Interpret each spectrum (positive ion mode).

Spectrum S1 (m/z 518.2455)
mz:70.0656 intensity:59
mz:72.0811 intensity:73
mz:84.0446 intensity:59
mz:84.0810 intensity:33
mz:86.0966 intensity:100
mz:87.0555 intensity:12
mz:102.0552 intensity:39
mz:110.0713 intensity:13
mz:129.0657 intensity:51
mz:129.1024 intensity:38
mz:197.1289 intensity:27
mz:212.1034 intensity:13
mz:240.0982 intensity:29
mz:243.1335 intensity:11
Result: Likely formula C21H35N5O10 ([M+H]+, ion C21H36N5O10+). Estimated probability 0.72. Retention time: 1.0 min.
Assigned peaks: 243.1335 = C11H19N2O4+; 240.0982 = C10H14N3O4+; 212.1034 = C9H14N3O3+; 197.1289 = C10H17N2O2+; 129.0657 = C5H9N2O2+; 110.0713 = C5H8N3+; 102.0552 = C4H8NO2+; 87.0555 = C3H7N2O+; 86.0966 = C5H12N+; 84.0810 = C5H10N+; 84.0446 = C4H6NO+; 72.0811 = C4H10N+; 70.0656 = C4H8N+

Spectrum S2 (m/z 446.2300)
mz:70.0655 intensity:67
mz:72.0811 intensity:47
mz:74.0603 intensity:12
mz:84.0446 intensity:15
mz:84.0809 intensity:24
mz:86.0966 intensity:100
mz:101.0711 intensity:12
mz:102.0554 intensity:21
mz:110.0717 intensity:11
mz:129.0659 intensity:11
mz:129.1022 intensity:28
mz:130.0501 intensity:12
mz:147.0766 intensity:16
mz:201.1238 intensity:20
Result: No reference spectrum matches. Formula: undetermined. Fragments with one fitting formula: 147.0766 C5H11N2O3+, 130.0501 C5H8NO3+, 129.0659 C5H9N2O2+, 102.0554 C4H8NO2+, 101.0711 C4H9N2O+, 86.0966 C5H12N+, 84.0809 C5H10N+, 84.0446 C4H6NO+, 74.0603 C3H8NO+, 72.0811 C4H10N+, 70.0655 C4H8N+. Retention time: 1.0 min.

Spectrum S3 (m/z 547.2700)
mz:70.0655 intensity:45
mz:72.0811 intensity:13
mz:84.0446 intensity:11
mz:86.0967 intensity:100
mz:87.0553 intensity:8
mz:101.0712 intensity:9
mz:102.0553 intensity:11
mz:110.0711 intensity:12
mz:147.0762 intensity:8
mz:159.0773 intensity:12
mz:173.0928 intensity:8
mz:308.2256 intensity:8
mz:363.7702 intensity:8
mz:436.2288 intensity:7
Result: Best ion formula, uncertain: C22H39N6O10+. Estimated probability 0.55. Retention time: 1.1 min.
Assigned peaks: 436.2288 = C18H34N3O9+ (loss of C4H5N3O); 173.0928 = C7H13N2O3+; 159.0773 = C6H11N2O3+; 147.0762 = C5H11N2O3+; 110.0711 = C5H8N3+; 102.0553 = C4H8NO2+; 101.0712 = C4H9N2O+; 87.0553 = C3H7N2O+; 86.0967 = C5H12N+; 84.0446 = C4H6NO+; 72.0811 = C4H10N+; 70.0655 = C4H8N+

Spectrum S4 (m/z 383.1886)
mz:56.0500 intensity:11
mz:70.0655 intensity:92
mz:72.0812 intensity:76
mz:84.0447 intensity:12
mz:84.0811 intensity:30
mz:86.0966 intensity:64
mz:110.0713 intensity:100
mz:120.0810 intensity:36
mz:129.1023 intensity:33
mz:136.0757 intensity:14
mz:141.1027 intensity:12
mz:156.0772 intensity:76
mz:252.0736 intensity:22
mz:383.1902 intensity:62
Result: Best ion formula, uncertain: C15H28N4NaO6+. Another ion of the same compound would help confirm this. Estimated probability 0.57. Retention time: 1.2 min.
Assigned peaks: 383.1902 = C15H28N4NaO6+ (precursor); 156.0772 = C6H10N3O2+; 141.1027 = C7H13N2O+; 136.0757 = C8H10NO+; 120.0810 = C8H10N+; 110.0713 = C5H8N3+; 86.0966 = C5H12N+; 84.0811 = C5H10N+; 84.0447 = C4H6NO+; 72.0812 = C4H10N+; 70.0655 = C4H8N+; 56.0500 = C3H6N+

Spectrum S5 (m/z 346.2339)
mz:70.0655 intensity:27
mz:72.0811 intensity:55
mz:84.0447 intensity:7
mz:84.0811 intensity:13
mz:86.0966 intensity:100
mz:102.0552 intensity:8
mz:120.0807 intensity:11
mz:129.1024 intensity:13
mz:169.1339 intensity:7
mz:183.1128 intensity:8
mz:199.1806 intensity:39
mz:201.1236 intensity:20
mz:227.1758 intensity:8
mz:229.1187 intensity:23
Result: Tentatively Leu-Thr-Ile, CCC(C)C(NC(=O)C(NC(=O)C(N)CC(C)C)C(C)O)C(=O)O or a related isomer (C16H31N3O5, [M+H]+). Estimated probability 0.51. Retention time: 1.1 min.
Assigned peaks: 229.1187 = C10H17N2O4+ (loss of C6H15NO); 227.1758 = C12H23N2O2+ (loss of C4H9NO3); 201.1236 = C9H17N2O3+ (loss of C7H15NO2); 199.1806 = C11H23N2O+ (loss of C5H9NO4); 183.1128 = C9H15N2O2+ (loss of C7H17NO3); 169.1339 = C9H17N2O+ (loss of C7H15NO4); 120.0807 = C8H10N+; 102.0552 = C4H8NO2+; 86.0966 = C5H12N+; 84.0811 = C5H10N+; 84.0447 = C4H6NO+; 72.0811 = C4H10N+; 70.0655 = C4H8N+

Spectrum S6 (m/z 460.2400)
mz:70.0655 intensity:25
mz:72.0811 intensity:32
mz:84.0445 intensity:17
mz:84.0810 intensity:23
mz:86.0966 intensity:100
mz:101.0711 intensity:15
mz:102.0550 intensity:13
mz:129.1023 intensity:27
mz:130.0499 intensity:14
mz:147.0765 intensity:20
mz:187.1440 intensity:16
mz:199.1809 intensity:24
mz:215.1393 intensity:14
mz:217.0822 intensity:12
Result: Likely formula C19H33N5O8 ([M+H]+, ion C19H34N5O8+). Estimated probability 0.83. Retention time: 1.0 min.
Assigned peaks: 217.0822 = C8H13N2O5+; 215.1393 = C10H19N2O3+; 199.1809 = C11H23N2O+; 187.1440 = C9H19N2O2+; 147.0765 = C5H11N2O3+; 130.0499 = C5H8NO3+; 102.0550 = C4H8NO2+; 101.0711 = C4H9N2O+; 86.0966 = C5H12N+; 84.0810 = C5H10N+; 84.0445 = C4H6NO+; 72.0811 = C4H10N+; 70.0655 = C4H8N+

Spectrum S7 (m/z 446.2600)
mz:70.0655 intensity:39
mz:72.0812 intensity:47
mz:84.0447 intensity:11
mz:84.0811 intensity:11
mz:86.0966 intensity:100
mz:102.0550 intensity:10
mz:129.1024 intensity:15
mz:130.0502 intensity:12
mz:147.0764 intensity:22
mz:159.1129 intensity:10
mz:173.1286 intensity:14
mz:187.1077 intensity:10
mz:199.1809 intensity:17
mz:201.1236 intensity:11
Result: Likely formula C19H35N5O7 ([M+H]+, ion C19H36N5O7+). This scan alone may not settle the call. Estimated probability 0.91. Retention time: 1.2 min.
Ranked candidates for C19H35N5O7 [M+H]+: CC(C)CC(NC(=O)C(CO)NC(=O)C(CCC(N)=O)NC(=O)C(N)C(C)C)C(=O)O (in silico), p=9%; CCC(C)C(NC(=O)C(CO)NC(=O)C(CCC(N)=O)NC(=O)C(N)C(C)C)C(=O)O (in silico), p=5%; none of these, p=86%
Assigned peaks: 201.1236 = C9H17N2O3+; 199.1809 = C11H23N2O+; 187.1077 = C8H15N2O3+; 173.1286 = C8H17N2O2+; 159.1129 = C7H15N2O2+; 147.0764 = C5H11N2O3+; 130.0502 = C5H8NO3+; 102.0550 = C4H8NO2+; 86.0966 = C5H12N+; 84.0811 = C5H10N+; 84.0447 = C4H6NO+; 72.0812 = C4H10N+; 70.0655 = C4H8N+

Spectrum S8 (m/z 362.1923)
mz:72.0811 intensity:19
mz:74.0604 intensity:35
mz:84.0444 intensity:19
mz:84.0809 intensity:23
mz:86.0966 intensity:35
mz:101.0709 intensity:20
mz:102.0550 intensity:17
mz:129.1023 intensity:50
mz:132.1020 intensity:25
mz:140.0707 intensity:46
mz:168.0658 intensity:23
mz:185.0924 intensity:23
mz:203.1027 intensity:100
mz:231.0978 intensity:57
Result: Tentatively Thr-Glu-Ile, CCC(C)C(NC(=O)C(CCC(=O)O)NC(=O)C(N)C(C)O)C(=O)O or a related isomer (C15H27N3O7, [M+H]+). Likely class: Polypeptides. Estimated probability 0.51. Retention time: 1.0 min.
Ranked candidates for C15H27N3O7 [M+H]+: Thr-Glu-Leu, CC(C)CC(NC(=O)C(CCC(=O)O)NC(=O)C(N)C(C)O)C(=O)O, p=25%; Thr-Glu-Ile, CCC(C)C(NC(=O)C(CCC(=O)O)NC(=O)C(N)C(C)O)C(=O)O, p=9%; none of these, p=66%
Assigned peaks: 231.0978 = C9H15N2O5+ (loss of C6H13NO2); 203.1027 = C8H15N2O4+ (loss of C7H13NO3); 185.0924 = C8H13N2O3+ (loss of C7H15NO4); 168.0658 = C8H10NO3+ (loss of C7H18N2O4); 140.0707 = C7H10NO2+; 132.1020 = C6H14NO2+; 102.0550 = C4H8NO2+; 101.0709 = C4H9N2O+; 86.0966 = C5H12N+; 84.0809 = C5H10N+; 84.0444 = C4H6NO+; 74.0604 = C3H8NO+; 72.0811 = C4H10N+

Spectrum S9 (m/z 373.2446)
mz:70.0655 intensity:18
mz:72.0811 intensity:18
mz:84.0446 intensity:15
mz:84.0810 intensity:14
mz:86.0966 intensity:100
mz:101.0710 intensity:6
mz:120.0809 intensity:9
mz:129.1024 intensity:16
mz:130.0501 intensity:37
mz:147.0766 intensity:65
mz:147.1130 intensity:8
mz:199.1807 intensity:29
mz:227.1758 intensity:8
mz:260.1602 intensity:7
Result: Tentatively Ile-Ile-Gln, CCC(C)C(N)C(=O)NC(C(=O)NC(CCC(N)=O)C(=O)O)C(C)CC or a related isomer (C17H32N4O5, [M+H]+). Estimated probability 0.52. Retention time: 1.0 min.
Ranked candidates for C17H32N4O5 [M+H]+: Ile-Ile-Gln, CCC(C)C(N)C(=O)NC(C(=O)NC(CCC(N)=O)C(=O)O)C(C)CC, p=12%; Ile-Leu-Gln, CCC(C)C(N)C(=O)NC(CC(C)C)C(=O)NC(CCC(N)=O)C(=O)O, p=4%; Leu-Leu-Gln, CC(C)CC(N)C(=O)NC(CC(C)C)C(=O)NC(CCC(N)=O)C(=O)O, p=3%; none of these, p=81%
Assigned peaks: 260.1602 = C11H22N3O4+ (loss of C6H11NO); 227.1758 = C12H23N2O2+ (loss of C5H10N2O3); 199.1807 = C11H23N2O+ (loss of C6H10N2O4); 147.1130 = C6H15N2O2+; 147.0766 = C5H11N2O3+; 130.0501 = C5H8NO3+; 120.0809 = C8H10N+; 101.0710 = C4H9N2O+; 86.0966 = C5H12N+; 84.0810 = C5H10N+; 84.0446 = C4H6NO+; 72.0811 = C4H10N+; 70.0655 = C4H8N+

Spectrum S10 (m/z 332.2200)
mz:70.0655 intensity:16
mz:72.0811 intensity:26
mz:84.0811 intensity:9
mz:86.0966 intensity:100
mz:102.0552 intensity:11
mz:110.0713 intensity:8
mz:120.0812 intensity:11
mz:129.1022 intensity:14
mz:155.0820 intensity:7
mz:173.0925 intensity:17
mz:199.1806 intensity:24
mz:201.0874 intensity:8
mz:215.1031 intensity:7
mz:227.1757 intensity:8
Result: Tentatively Leu-Ser-Ile, CCC(C)C(NC(=O)C(CO)NC(=O)C(N)CC(C)C)C(=O)O or a related isomer (C15H29N3O5, [M+H]+). Estimated probability 0.52. Retention time: 1.1 min.
Assigned peaks: 227.1757 = C12H23N2O2+ (loss of C3H7NO3); 215.1031 = C9H15N2O4+ (loss of C6H15NO); 201.0874 = C8H13N2O4+ (loss of C7H17NO); 199.1806 = C11H23N2O+ (loss of C4H7NO4); 173.0925 = C7H13N2O3+ (loss of C8H17NO2); 155.0820 = C7H11N2O2+ (loss of C8H19NO3); 120.0812 = C8H10N+; 110.0713 = C5H8N3+; 102.0552 = C4H8NO2+; 86.0966 = C5H12N+; 84.0811 = C5H10N+; 72.0811 = C4H10N+; 70.0655 = C4H8N+

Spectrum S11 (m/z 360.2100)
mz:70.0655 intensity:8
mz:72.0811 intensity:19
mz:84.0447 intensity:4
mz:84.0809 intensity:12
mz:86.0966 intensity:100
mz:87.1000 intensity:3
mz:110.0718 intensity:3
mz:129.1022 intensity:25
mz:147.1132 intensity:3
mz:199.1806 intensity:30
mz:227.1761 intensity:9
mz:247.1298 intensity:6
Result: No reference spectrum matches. Formula candidates: C20H30N3OS+, score 0.20. Fragments with one fitting formula: 86.0966 C5H12N+, 84.0809 C5H10N+, 72.0811 C4H10N+, 70.0655 C4H8N+. Retention time: 1.1 min.

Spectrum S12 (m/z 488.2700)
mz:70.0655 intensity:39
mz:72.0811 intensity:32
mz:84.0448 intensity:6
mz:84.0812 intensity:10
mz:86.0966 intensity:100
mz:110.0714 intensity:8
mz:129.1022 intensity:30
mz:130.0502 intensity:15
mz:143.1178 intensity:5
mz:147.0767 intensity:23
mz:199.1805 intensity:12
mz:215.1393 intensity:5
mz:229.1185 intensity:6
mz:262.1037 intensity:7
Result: Likely formula C21H37N5O8 ([M+H]+, ion C21H38N5O8+). This scan alone may not settle the call. Estimated probability 0.82. Retention time: 1.2 min.
Ranked candidates for C21H37N5O8 [M+H]+: CC(C)CC(NC(=O)C(N)CCC(N)=O)C(=O)NC(C(=O)NC(CCC(=O)O)C(=O)O)C(C)C (in silico), p=9%; CCC(C)C(NC(=O)C(N)CCC(N)=O)C(=O)NC(C(=O)NC(CCC(=O)O)C(=O)O)C(C)C (in silico), p=3%; none of these, p=88%
Assigned peaks: 262.1037 = C9H16N3O6+; 229.1185 = C10H17N2O4+; 215.1393 = C10H19N2O3+; 199.1805 = C11H23N2O+; 147.0767 = C5H11N2O3+; 143.1178 = C7H15N2O+; 130.0502 = C5H8NO3+; 110.0714 = C5H8N3+; 86.0966 = C5H12N+; 84.0812 = C5H10N+; 84.0448 = C4H6NO+; 72.0811 = C4H10N+; 70.0655 = C4H8N+

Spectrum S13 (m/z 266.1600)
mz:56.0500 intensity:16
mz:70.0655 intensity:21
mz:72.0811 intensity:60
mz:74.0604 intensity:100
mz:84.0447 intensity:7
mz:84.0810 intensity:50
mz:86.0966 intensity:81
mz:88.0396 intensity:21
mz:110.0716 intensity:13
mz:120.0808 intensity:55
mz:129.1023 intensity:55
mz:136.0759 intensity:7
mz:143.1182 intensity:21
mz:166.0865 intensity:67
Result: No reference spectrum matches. Formula candidates: C11H24NO6+, score 0.51. Neutral losses: C6H12O6 to 86.0966. Fragments with one fitting formula: 88.0396 C3H6NO2+, 86.0966 C5H12N+, 84.0810 C5H10N+, 74.0604 C3H8NO+, 72.0811 C4H10N+, 70.0655 C4H8N+, 56.0500 C3H6N+. Retention time: 1.0 min.

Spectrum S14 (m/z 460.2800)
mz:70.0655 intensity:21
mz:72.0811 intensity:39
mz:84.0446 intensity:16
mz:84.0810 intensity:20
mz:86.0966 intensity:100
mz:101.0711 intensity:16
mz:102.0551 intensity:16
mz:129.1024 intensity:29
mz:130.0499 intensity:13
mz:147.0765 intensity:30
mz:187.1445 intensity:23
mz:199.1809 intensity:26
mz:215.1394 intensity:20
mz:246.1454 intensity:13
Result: Best ion formula, uncertain: C21H44NNaO6P+. The call may need more than this one scan. Estimated probability 0.58. Retention time: 1.0 min.
Assigned peaks: 130.0499 = C5H8NO3+; 102.0551 = C4H8NO2+; 86.0966 = C5H12N+; 84.0810 = C5H10N+; 84.0446 = C4H6NO+; 72.0811 = C4H10N+; 70.0655 = C4H8N+

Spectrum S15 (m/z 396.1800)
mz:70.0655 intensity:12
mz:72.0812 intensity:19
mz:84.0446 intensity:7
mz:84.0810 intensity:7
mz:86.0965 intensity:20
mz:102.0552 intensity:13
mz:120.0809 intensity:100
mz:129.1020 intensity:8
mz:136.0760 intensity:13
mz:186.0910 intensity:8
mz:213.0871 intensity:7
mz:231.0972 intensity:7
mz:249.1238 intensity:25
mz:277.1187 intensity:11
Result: Best ion formula, uncertain: C15H30N3O7S+. Another ion of the same compound would help confirm this. Estimated probability 0.77. Retention time: 1.1 min.
Assigned peaks: 277.1187 = C14H17N2O4+ (loss of CH13NO3S); 249.1238 = C13H17N2O3+ (loss of C2H13NO4S); 231.0972 = C9H15N2O5+ (loss of C6H15NO2S); 213.0871 = C9H13N2O4+ (loss of C6H17NO3S); 186.0910 = C12H12NO+; 136.0760 = C8H10NO+; 120.0809 = C8H10N+; 102.0552 = C4H8NO2+; 86.0965 = C5H12N+; 84.0810 = C5H10N+; 84.0446 = C4H6NO+; 72.0812 = C4H10N+; 70.0655 = C4H8N+

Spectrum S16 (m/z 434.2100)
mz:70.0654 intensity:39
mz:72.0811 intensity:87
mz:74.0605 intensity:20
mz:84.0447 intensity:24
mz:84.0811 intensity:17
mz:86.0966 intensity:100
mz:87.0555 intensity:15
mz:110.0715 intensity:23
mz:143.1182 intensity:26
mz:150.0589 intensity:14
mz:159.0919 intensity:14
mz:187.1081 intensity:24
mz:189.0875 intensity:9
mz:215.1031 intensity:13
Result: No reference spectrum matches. Formula candidates: C22H32N3O4S+, score 0.10. Fragments with one fitting formula: 159.0919 C10H11N2+, 143.1182 C7H15N2O+, 110.0715 C5H8N3+, 87.0555 C3H7N2O+, 86.0966 C5H12N+, 84.0811 C5H10N+, 84.0447 C4H6NO+, 74.0605 C3H8NO+, 72.0811 C4H10N+, 70.0654 C4H8N+. Retention time: 1.0 min.

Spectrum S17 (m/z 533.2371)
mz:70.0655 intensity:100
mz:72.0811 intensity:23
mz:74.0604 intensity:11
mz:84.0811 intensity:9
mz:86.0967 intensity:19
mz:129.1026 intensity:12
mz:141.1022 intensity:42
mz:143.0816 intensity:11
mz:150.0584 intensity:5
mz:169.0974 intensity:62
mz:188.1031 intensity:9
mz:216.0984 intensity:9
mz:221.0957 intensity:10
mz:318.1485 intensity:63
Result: Likely formula C21H36N6O8S ([M+H]+, ion C21H37N6O8S+). Estimated probability 0.76. Retention time: 1.0 min.
Ranked candidates for C21H36N6O8S [M+H]+: CSCCC(NC(=O)C(C)NC(=O)C1CCCN1C(=O)C(NC(=O)C(N)CC(N)=O)C(C)O)C(=O)O (in silico), p=11%; none of these, p=89%
Assigned peaks: 318.1485 = C13H24N3O4S+; 216.0984 = C8H14N3O4+; 188.1031 = C7H14N3O3+; 169.0974 = C8H13N2O2+; 150.0584 = C5H12NO2S+; 143.0816 = C6H11N2O2+; 141.1022 = C7H13N2O+; 86.0967 = C5H12N+; 84.0811 = C5H10N+; 74.0604 = C3H8NO+; 72.0811 = C4H10N+; 70.0655 = C4H8N+

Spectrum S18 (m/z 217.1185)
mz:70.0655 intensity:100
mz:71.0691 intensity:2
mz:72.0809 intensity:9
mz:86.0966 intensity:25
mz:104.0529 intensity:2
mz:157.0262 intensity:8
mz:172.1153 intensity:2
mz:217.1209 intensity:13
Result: Likely prolylthreonine, CC(O)C(NC(=O)C1CCCN1)C(=O)O or a close isomer (C9H16N2O4, [M+H]+). Estimated probability 0.73. Retention time: 1.2 min.
Ranked candidates for C9H16N2O4 [M+H]+: prolylthreonine, CC(O)C(NC(=O)C1CCCN1)C(=O)O, p=73%; none of these, p=27%
Assigned peaks: 217.1209 = C9H17N2O4+ (precursor); 86.0966 = C5H12N+ (loss of C4H5NO4); 72.0809 = C4H10N+ (loss of C5H7NO4); 70.0655 = C4H8N+ (loss of C5H9NO4)

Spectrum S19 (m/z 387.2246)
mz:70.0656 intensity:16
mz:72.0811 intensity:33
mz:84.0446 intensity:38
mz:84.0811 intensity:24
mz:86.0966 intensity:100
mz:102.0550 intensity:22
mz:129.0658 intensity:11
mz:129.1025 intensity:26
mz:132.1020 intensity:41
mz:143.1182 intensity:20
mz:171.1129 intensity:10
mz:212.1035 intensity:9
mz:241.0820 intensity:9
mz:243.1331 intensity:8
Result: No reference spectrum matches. Formula candidates: C17H31N4O6+, score 0.10. Fragments with one fitting formula: 143.1182 C7H15N2O+, 132.1020 C6H14NO2+, 129.0658 C5H9N2O2+, 102.0550 C4H8NO2+, 86.0966 C5H12N+, 84.0811 C5H10N+, 84.0446 C4H6NO+, 72.0811 C4H10N+, 70.0656 C4H8N+. Retention time: 1.0 min.

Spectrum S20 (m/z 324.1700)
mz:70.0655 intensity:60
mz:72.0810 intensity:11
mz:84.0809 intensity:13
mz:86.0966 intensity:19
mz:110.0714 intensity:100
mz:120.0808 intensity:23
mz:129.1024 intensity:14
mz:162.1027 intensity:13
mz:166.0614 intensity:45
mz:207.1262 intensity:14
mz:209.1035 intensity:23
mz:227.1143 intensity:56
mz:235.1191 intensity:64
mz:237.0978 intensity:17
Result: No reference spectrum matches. Formula: undetermined. Fragments with one fitting formula: 162.1027 C9H12N3+, 120.0808 C8H10N+, 110.0714 C5H8N3+, 86.0966 C5H12N+, 84.0809 C5H10N+, 72.0810 C4H10N+, 70.0655 C4H8N+. Retention time: 1.0 min.

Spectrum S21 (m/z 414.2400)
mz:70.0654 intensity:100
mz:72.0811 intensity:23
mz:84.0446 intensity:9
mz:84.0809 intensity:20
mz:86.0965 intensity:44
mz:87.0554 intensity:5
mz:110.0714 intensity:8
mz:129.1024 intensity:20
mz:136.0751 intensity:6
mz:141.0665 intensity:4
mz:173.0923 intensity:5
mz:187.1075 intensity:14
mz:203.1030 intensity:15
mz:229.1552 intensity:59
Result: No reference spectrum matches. Formula candidates: C23H32N3O4+, score 0.09. Fragments with one fitting formula: 110.0714 C5H8N3+, 86.0965 C5H12N+, 84.0809 C5H10N+, 84.0446 C4H6NO+, 72.0811 C4H10N+, 70.0654 C4H8N+. Retention time: 1.2 min.

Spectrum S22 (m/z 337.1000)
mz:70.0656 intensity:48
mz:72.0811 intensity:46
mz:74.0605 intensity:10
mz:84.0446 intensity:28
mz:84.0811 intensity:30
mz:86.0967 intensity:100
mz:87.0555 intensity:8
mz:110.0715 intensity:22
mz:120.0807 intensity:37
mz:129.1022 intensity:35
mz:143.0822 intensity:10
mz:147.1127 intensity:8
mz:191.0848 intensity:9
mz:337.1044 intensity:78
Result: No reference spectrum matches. Formula candidates: C19H17N2O2S+, score 0.36. Fragments with one fitting formula: 147.1127 C6H15N2O2+, 120.0807 C8H10N+, 110.0715 C5H8N3+, 87.0555 C3H7N2O+, 86.0967 C5H12N+, 84.0811 C5H10N+, 84.0446 C4H6NO+, 74.0605 C3H8NO+, 72.0811 C4H10N+, 70.0656 C4H8N+. Retention time: 1.0 min.

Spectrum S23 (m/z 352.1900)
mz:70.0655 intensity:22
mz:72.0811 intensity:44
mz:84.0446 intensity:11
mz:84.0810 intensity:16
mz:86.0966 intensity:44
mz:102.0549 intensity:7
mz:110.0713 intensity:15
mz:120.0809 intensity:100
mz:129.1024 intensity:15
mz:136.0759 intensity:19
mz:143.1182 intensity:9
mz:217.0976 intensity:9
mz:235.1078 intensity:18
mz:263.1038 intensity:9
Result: Best ion formula, uncertain: C14H30N3O5S+. Another ion of the same compound would help confirm this. Estimated probability 0.83. Retention time: 1.0 min.
Assigned peaks: 143.1182 = C7H15N2O+; 136.0759 = C8H10NO+; 120.0809 = C8H10N+; 110.0713 = C5H8N3+; 102.0549 = C4H8NO2+; 86.0966 = C5H12N+; 84.0810 = C5H10N+; 84.0446 = C4H6NO+; 72.0811 = C4H10N+; 70.0655 = C4H8N+

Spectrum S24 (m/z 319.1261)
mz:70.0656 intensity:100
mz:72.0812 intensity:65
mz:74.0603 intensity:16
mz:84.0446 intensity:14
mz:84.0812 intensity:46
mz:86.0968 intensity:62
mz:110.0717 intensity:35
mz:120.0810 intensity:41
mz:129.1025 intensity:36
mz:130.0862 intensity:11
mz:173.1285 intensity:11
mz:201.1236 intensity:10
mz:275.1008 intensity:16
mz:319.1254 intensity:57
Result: Best ion formula, uncertain: C14H20N2NaO5+. Another ion of the same compound would help confirm this. Estimated probability 0.74. Retention time: 1.2 min.
Assigned peaks: 319.1254 = C14H20N2NaO5+ (precursor); 275.1008 = C12H16N2NaO4+ (loss of C2H4O); 201.1236 = C9H17N2O3+ (loss of C5H3NaO2); 173.1285 = C8H17N2O2+ (loss of C6H3NaO3); 130.0862 = C6H12NO2+ (loss of C8H8NNaO3); 120.0810 = C8H10N+ (loss of C6H10NNaO5); 86.0968 = C5H12N+; 84.0812 = C5H10N+; 84.0446 = C4H6NO+; 74.0603 = C3H8NO+; 72.0812 = C4H10N+; 70.0656 = C4H8N+

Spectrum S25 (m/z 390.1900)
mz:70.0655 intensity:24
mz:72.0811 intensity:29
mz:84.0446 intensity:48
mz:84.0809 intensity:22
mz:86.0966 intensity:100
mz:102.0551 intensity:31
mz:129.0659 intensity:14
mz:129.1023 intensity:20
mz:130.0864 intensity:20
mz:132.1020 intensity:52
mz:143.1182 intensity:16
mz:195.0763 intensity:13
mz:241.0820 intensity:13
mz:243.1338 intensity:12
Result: Best ion formula, uncertain: C15H33ClNO8+. The call may need more than this one scan. Estimated probability 0.67. Retention time: 1.1 min.

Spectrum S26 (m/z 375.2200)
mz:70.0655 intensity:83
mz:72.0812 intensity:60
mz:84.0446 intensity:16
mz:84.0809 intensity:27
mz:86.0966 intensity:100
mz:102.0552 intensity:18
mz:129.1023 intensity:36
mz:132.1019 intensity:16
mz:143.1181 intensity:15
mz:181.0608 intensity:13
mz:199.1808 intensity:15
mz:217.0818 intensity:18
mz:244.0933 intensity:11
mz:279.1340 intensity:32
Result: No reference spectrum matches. Formula: undetermined. Fragments with one fitting formula: 143.1181 C7H15N2O+, 132.1019 C6H14NO2+, 102.0552 C4H8NO2+, 86.0966 C5H12N+, 84.0809 C5H10N+, 84.0446 C4H6NO+, 72.0812 C4H10N+, 70.0655 C4H8N+. Retention time: 1.0 min.

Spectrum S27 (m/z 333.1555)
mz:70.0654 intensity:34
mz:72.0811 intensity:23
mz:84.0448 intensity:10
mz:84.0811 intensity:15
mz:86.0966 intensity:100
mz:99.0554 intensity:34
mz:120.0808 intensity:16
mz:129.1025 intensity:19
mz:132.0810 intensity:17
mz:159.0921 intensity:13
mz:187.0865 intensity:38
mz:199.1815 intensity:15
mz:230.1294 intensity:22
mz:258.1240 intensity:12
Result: Likely CC(N)C(=O)NC(Cc1c[nH]c2ccccc12)C(=O)NCC(=O)O or a close isomer (C16H20N4O4, [M+H]+). Estimated probability 0.74. Retention time: 1.2 min.
Ranked candidates for C16H20N4O4 [M+H]+: CC(N)C(=O)NC(Cc1c[nH]c2ccccc12)C(=O)NCC(=O)O, p=74%; none of these, p=26%
Assigned peaks: 258.1240 = C14H16N3O2+ (loss of C2H5NO2); 230.1294 = C13H16N3O+ (loss of C3H5NO3); 187.0865 = C11H11N2O+ (loss of C5H10N2O3); 159.0921 = C10H11N2+ (loss of C6H10N2O4); 132.0810 = C9H10N+; 120.0808 = C8H10N+; 99.0554 = C4H7N2O+; 86.0966 = C5H12N+; 84.0811 = C5H10N+; 84.0448 = C4H6NO+; 72.0811 = C4H10N+; 70.0654 = C4H8N+

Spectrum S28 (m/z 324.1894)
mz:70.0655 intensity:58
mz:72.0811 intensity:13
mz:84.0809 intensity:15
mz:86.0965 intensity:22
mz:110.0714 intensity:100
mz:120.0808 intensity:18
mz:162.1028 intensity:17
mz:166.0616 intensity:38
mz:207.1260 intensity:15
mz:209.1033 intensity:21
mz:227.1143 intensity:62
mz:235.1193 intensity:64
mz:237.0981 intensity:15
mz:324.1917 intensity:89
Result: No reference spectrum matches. Formula: undetermined. Fragments with one fitting formula: 120.0808 C8H10N+, 110.0714 C5H8N3+, 86.0965 C5H12N+, 84.0809 C5H10N+, 72.0811 C4H10N+, 70.0655 C4H8N+. Retention time: 1.2 min.

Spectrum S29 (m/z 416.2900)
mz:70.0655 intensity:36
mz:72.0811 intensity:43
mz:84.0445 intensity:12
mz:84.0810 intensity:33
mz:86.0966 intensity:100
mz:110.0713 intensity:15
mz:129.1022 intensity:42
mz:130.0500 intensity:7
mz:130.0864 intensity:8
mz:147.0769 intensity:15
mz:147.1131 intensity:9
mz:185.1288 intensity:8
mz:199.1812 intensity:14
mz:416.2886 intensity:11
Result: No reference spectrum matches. Formula candidates: C24H38N3O3+, score 0.39. Fragments with one fitting formula: 147.1131 C6H15N2O2+, 147.0769 C5H11N2O3+, 130.0864 C6H12NO2+, 130.0500 C5H8NO3+, 110.0713 C5H8N3+, 86.0966 C5H12N+, 84.0810 C5H10N+, 84.0445 C4H6NO+, 72.0811 C4H10N+, 70.0655 C4H8N+. Retention time: 1.0 min.

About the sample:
Organism or sample type: Mus musculus
Mass spectrometer: Q Exactive
Preparation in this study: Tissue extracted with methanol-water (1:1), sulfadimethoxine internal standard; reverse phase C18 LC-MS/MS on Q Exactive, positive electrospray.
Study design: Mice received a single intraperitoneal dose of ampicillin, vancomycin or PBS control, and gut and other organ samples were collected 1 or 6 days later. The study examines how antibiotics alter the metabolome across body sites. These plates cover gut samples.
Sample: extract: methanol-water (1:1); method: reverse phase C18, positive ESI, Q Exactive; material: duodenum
Dataset: ABX 3D Mouse Plates 1-16
Keywords: 3DMouse
